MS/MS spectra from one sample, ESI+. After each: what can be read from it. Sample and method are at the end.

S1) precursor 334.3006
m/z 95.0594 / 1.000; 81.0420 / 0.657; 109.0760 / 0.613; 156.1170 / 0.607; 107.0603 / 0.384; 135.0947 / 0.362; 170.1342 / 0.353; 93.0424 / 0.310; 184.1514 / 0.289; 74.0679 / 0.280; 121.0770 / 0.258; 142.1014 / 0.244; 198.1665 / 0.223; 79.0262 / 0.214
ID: Small ions: 109.0760 C6H9N2+, 107.0603 C6H7N2+. tR 5.4 min.

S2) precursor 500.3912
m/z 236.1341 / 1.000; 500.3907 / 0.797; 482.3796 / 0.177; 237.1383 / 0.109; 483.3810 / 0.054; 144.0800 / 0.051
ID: Neutral losses: H2O to 482.3796. Small ions: 144.0800 C10H10N+. tR 5.4 min.

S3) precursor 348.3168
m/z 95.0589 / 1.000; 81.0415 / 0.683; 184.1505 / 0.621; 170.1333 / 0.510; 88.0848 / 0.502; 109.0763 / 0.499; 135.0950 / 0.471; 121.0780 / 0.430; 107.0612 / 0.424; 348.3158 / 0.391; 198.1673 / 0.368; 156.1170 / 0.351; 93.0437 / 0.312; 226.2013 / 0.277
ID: Small ions: 109.0763 C6H9N2+. tR 5.5 min.

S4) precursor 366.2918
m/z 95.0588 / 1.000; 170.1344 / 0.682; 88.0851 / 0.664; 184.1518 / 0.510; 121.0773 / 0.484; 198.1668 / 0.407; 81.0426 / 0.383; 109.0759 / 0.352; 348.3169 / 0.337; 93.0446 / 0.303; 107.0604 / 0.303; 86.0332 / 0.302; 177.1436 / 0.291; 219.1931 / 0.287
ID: Small ions: 109.0759 C6H9N2+, 107.0604 C6H7N2+, 93.0446 C5H5N2+. tR 5.5 min.

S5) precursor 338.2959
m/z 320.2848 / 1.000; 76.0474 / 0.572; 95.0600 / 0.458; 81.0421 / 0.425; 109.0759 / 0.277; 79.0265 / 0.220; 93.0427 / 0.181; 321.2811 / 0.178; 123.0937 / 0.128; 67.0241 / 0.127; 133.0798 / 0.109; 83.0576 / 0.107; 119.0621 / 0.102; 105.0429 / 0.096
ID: Neutral losses: H2O to 320.2848. Small ions: 109.0759 C6H9N2+, 95.0600 C5H7N2+. tR 5.6 min.

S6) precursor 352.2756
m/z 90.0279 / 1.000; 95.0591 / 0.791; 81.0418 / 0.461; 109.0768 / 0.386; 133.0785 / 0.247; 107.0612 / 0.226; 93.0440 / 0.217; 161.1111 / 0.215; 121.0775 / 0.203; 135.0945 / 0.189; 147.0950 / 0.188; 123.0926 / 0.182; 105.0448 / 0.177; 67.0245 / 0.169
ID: Small ions: 123.0926 C7H11N2+, 109.0768 C6H9N2+, 105.0448 C6H5N2+, 93.0440 C5H5N2+. tR 5.6 min.

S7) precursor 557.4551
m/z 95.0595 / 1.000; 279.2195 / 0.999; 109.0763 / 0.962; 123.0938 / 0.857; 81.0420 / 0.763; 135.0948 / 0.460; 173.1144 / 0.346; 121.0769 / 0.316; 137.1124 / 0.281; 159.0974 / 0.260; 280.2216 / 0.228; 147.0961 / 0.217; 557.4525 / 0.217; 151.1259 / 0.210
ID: Small ions: 109.0763 C6H9N2+, 95.0595 C5H7N2+. tR 5.8 min.

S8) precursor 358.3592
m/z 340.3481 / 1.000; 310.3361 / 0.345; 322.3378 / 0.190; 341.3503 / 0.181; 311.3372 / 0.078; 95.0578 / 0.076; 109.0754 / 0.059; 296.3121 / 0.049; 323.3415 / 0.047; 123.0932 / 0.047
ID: Neutral losses: H2O to 340.3481, 2 H2O to 322.3378. Small ions: 109.0754 C6H9N2+. tR 5.8 min.

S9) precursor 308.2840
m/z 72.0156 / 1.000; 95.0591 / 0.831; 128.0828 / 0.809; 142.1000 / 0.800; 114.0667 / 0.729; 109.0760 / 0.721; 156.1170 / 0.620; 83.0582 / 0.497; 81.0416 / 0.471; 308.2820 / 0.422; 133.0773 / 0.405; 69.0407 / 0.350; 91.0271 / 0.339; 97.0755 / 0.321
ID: Small ions: 97.0755 C5H9N2+. tR 6.0 min.

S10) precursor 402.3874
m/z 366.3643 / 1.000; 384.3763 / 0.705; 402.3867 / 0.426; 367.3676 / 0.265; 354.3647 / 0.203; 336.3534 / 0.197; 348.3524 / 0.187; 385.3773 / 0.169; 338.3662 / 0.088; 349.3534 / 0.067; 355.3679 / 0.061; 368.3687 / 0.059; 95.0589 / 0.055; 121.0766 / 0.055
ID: Neutral losses: H2O to 384.3763, 2 H2O to 366.3643. tR 6.0 min.

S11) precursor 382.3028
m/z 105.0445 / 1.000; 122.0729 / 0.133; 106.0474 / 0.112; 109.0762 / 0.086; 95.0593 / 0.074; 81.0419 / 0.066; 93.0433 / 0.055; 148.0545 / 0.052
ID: Small ions: 109.0762 C6H9N2+, 105.0445 C6H5N2+. tR 6.1 min.

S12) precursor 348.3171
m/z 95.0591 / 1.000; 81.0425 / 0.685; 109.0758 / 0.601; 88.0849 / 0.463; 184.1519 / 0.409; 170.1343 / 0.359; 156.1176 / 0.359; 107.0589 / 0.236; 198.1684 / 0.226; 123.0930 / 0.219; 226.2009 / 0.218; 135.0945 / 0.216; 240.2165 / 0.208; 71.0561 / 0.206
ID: Small ions: 109.0758 C6H9N2+. tR 6.2 min.

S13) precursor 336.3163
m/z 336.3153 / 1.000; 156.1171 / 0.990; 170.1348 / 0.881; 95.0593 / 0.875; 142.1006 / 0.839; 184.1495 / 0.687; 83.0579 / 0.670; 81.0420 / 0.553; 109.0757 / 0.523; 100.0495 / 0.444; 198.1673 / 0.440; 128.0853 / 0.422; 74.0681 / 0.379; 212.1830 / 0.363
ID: Small ions: 109.0757 C6H9N2+. tR 6.3 min.

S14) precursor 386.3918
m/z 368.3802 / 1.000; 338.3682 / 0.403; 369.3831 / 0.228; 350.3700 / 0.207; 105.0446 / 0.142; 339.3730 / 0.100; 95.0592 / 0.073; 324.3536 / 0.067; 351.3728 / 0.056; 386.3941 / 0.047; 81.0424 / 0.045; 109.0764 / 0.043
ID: Neutral losses: H2O to 368.3802, 2 H2O to 350.3700. Small ions: 105.0446 C6H5N2+. tR 6.4 min.

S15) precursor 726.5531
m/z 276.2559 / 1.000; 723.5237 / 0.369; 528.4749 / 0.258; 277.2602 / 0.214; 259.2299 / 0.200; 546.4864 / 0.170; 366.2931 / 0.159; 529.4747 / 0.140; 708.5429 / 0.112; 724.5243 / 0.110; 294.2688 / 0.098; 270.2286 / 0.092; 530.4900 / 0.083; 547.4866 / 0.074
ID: Tentative composition C41H76NO9+. A better scan would help confirm this. tR 6.8 min.

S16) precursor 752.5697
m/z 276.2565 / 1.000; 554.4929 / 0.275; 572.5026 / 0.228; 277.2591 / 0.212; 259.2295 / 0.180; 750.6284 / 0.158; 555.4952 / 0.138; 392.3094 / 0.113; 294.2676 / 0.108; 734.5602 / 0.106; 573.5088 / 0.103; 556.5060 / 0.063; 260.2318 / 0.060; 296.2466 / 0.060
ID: Neutral losses: H2O to 734.5602, C6H12O6 to 572.5026. tR 6.9 min.

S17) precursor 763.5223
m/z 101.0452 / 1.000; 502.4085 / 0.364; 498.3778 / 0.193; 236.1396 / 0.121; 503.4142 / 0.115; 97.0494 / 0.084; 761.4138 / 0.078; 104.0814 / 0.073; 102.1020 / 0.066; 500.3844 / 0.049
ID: Small ions: 104.0814 C3H10N3O+, 102.1020 C4H12N3+. tR 8.5 min.

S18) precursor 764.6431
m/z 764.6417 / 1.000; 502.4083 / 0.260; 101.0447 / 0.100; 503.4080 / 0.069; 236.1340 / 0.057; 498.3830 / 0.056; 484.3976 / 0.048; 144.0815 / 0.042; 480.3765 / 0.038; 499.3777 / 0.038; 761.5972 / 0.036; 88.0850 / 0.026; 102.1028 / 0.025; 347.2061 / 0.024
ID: Small ions: 144.0815 C10H10N+, 102.1028 C4H12N3+. tR 8.6 min.

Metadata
Species: Xerocomellus atropurpureus
Instrument: impact HD
Extract: methanol
Material: mushroom fruiting body tissue
Setting: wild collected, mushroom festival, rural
Title: Mount Pisgah Mushrooms 2019 Samples
